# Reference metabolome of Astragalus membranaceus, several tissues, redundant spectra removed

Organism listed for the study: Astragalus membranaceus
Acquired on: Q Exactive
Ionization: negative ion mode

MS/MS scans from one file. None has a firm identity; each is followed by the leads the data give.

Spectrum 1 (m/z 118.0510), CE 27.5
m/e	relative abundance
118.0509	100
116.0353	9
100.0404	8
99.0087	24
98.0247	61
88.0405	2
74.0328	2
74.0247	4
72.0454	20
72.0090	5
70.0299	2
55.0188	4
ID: The ion is C4H8NO3-.

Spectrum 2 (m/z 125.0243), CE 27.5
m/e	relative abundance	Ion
125.0243	100	precursor
97.0293	1
81.0345	30	C5H5O- (CO2 lost)
ID: Likely formula C6H6O3 ([M-H]-, ion C6H5O3-). Estimated probability 0.98.
Candidates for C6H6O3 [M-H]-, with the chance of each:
- 4-Hydroxy-6-methyl-2-pyrone, Cc1cc(O)cc(=O)o1 (16%)
- 5-Methyl-2-furancarboxylic acid, Cc1ccc(C(=O)O)o1 (6%)
- 4-methylfuran-2-carboxylic acid, Cc1coc(C(=O)O)c1 (4%)
- 2-hydroxy-3-methyl-4H-pyran-4-one, Cc1c(O)ccoc1=O (3%)
- Cc1cc(=O)occ1O (in silico) (3%)
- something else (68%)

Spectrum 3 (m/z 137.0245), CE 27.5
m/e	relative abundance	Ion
137.0245	40	precursor
109.0297	2
93.0345	100	C6H5O- (CO2 lost)
ID: Likely Salicylic acid, O=C(O)c1ccccc1O (C7H6O3, [M-H]-). Estimated probability 0.73.
Candidates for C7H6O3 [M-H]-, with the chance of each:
- Salicylic acid, O=C(O)c1ccccc1O (73%)
- 3-hydroxybenzoic acid, O=C(O)c1cccc(O)c1 (8%)
- 4-oxocyclohexa-2,5-diene-1-carboxylic acid, O=C1C=CC(C(=O)O)C=C1 (6%)
- something else (13%)

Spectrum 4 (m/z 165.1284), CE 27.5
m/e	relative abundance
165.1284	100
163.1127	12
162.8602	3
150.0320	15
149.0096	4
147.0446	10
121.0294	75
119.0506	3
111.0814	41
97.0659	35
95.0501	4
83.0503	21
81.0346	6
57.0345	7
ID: Likely formula C11H18O ([M-H]-, ion C11H17O-).

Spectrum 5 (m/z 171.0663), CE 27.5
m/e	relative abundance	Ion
127.0764	100	C7H11O2- (CO2 lost)
109.0658	8	C7H9O- (CH2O3 lost)
59.0138	4
ID: Likely formula C8H12O4 ([M-H]-, ion C8H11O4-). Estimated probability 0.89.
Candidates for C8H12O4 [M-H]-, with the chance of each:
- 1,2-Cyclohexanedicarboxylic acid, O=C(O)C1CCCCC1C(=O)O (11%)
- something else (89%)

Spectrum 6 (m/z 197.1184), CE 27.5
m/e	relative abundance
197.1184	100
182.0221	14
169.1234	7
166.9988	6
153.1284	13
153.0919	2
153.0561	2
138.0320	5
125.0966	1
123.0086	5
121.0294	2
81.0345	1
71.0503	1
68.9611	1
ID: Tentative composition C11H17O3-.

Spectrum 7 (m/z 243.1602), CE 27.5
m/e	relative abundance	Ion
243.1602	100	precursor
225.1497	82	C13H21O3- (H2O lost)
181.1599	51	C12H21O- (CH2O3 lost)
ID: Likely Brassylic acid, O=C(O)CCCCCCCCCCCC(=O)O or a close isomer (C13H24O4, [M-H]-). Estimated probability 0.86.
Candidates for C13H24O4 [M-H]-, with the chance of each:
- Brassylic acid, O=C(O)CCCCCCCCCCCC(=O)O (86%)
- something else (14%)

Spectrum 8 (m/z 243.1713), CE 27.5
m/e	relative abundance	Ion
243.1714	100	precursor
199.1817	36	C11H23N2O- (CO2 lost)
182.1550	5	C11H20NO- (CH3NO2 lost)
157.1346	3	C8H17N2O- (C4H6O2 lost)
130.0873	44	C6H12NO2- (C6H11NO lost)
129.1036	5	C6H13N2O- (C6H10O2 lost)
82.0662	6	C5H8N- (C7H15NO3 lost)
ID: Likely formula C12H24N2O3 ([M-H]-, ion C12H23N2O3-). Class: Carboxylic acids and derivatives. Estimated probability 1.00.
Candidates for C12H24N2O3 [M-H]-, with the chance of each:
- Leucylleucine, CC(C)CC(N)C(=O)NC(CC(C)C)C(=O)O (30%)
- H-Leu-Ile-OH, CCC(C)C(NC(=O)C(N)CC(C)C)C(=O)O (13%)
- H-Ile-Leu-OH, CCC(C)C(N)C(=O)NC(CC(C)C)C(=O)O (5%)
- Isoleucylisoleucine, CCC(C)C(N)C(=O)NC(C(=O)O)C(C)CC (4%)
- something else (48%)

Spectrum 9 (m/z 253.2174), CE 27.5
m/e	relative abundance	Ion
253.2173	100	precursor
193.0716	24
178.1853	11
161.9146	10
138.9971	10
59.0139	95	C2H3O2- (C14H26 lost)
ID: Likely formula C16H30O2 ([M-H]-, ion C16H29O2-). Estimated probability 0.83.
Candidates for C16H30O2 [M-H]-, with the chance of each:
- 11Z-Tetradecenyl acetate, CCC=CCCCCCCCCCCOC(C)=O (30%)
- 12-methyltridec-11-enyl acetate, CC(=O)OCCCCCCCCCCC=C(C)C (4%)
- something else (66%)

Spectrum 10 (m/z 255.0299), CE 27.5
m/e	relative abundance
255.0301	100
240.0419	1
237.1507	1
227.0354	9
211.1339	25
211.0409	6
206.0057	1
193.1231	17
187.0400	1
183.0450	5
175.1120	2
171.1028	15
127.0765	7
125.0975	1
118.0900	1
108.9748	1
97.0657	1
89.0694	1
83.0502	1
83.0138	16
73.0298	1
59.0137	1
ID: Likely formula C14H8O5 ([M-H]-, ion C14H7O5-).

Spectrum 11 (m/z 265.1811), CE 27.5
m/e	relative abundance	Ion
265.1812	100	precursor
247.1702	11	C16H23O2- (H2O lost)
247.1337	5
237.1866	1
221.1190	1
203.1083	3	C13H15O2- (C3H10O lost)
183.1030	12	C10H15O3- (C6H10 lost)
177.1284	4	C12H17O- (C4H8O2 lost)
155.1079	46	C9H15O2- (C7H10O lost)
109.0654	2
96.9599	1
78.9591	21
59.0138	1
ID: Tentatively the lipid FA 16:3;O (C16H26O3, [M-H]-). Estimated probability 0.58.

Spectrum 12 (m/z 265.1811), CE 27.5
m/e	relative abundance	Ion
265.1812	100	precursor
247.1702	11	C16H23O2- (H2O lost)
247.1337	5
237.1866	1
221.1190	1
203.1083	3	C13H15O2- (C3H10O lost)
183.1030	12	C10H15O3- (C6H10 lost)
177.1284	4	C12H17O- (C4H8O2 lost)
155.1079	46	C9H15O2- (C7H10O lost)
109.0654	2
96.9599	1
78.9591	21
59.0138	1
ID: Tentatively the lipid FA 16:3;O (C16H26O3, [M-H]-). Estimated probability 0.58.

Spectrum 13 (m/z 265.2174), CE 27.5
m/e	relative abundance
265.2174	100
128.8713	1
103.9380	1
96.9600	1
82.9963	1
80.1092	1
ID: Tentative composition C17H29O2-.

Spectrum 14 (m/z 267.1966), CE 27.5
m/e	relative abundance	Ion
267.1967	100	precursor
249.1863	6	C16H25O2- (H2O lost)
223.2072	6	C15H27O- (CO2 lost)
174.1987	1
155.1440	1	C10H19O- (C6H8O2 lost)
153.1268	1
151.1129	10	C10H15O- (C6H12O2 lost)
141.0559	1	C7H9O3- (C9H18 lost)
116.9413	1
113.0972	3	C7H13O- (C9H14O2 lost)
97.0658	12	C6H9O- (C10H18O2 lost)
95.0503	1	C6H7O- (C10H20O2 lost)
59.0138	5	C2H3O2-
ID: Tentatively the lipid FA 16:2;O (C16H28O3, [M-H]-). Estimated probability 0.53.

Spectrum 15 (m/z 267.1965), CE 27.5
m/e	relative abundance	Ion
267.1967	45	precursor
223.2069	7	C15H27O- (CO2 lost)
195.1752	11	C13H23O- (C3H4O2 lost)
169.1598	100	C11H21O- (C5H6O2 lost)
59.0138	39	C2H3O2-
57.0345	10	C3H5O-
ID: Likely formula C16H28O3 ([M-H]-, ion C16H27O3-). Estimated probability 0.99.
